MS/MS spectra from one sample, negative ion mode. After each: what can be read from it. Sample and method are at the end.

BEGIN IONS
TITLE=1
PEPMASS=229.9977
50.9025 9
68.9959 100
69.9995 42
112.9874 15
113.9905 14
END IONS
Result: Best ion formula, uncertain: C4H3F6O4-. What was isolated is the M+1 isotope of that ion. Observed at 1220 s. Collision energy 53.

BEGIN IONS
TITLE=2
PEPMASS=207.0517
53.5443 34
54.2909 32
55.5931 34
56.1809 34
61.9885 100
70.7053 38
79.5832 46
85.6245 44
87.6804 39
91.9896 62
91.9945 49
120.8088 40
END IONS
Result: Best ion formula, uncertain: C7H11O7-. This scan alone may not settle the call. Some main peaks are unassigned, so the spectrum may be mixed. Observed at 1220 s. Collision energy 53.

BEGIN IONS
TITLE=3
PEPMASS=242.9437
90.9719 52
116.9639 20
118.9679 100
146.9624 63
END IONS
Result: Likely inorganic or metal-containing ion. Observed at 1223 s. Collision energy 53.

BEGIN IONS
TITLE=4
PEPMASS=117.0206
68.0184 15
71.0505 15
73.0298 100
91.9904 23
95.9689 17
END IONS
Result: Precursor loses CO2 to 73.0298. No formula scored well. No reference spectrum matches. Observed at 1223 s. Collision energy 53.

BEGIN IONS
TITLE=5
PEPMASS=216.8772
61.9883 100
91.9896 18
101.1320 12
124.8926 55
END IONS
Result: Likely inorganic or metal-containing ion. Observed at 1226 s. Collision energy 53.

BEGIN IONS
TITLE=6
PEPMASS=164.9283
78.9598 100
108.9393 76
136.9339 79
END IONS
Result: Likely inorganic or metal-containing ion. This scan alone may not settle the call. The spectrum may be mixed. Observed at 1226 s. Collision energy 53.

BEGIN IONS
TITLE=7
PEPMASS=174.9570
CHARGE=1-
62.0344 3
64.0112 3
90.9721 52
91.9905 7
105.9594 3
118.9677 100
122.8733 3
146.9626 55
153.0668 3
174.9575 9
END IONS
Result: Reads as calcium adduct ion (CaC3H3O6-). Observed at 1229 s. Collision energy 53.

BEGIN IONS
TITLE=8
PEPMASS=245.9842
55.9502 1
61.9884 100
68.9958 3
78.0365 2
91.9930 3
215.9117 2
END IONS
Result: Formula candidates: C4H9NO7PS- (score 0.17, explains 58%). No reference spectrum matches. Observed at 1229 s. Collision energy 53.

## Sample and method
MS platform: Thermo Q Exactive Orbitrap
Preparation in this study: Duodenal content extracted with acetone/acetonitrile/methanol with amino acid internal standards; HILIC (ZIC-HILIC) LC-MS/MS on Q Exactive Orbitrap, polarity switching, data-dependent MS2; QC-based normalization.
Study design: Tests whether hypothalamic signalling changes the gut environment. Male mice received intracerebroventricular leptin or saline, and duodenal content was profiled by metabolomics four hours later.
Run type: pooled QC
This injection: chromatography: HILIC; Merck SeQuant ZIC-HILIC (150 x 2.1 mm, 5 µm); material: Duodenum; sample source: Quality Control
Title: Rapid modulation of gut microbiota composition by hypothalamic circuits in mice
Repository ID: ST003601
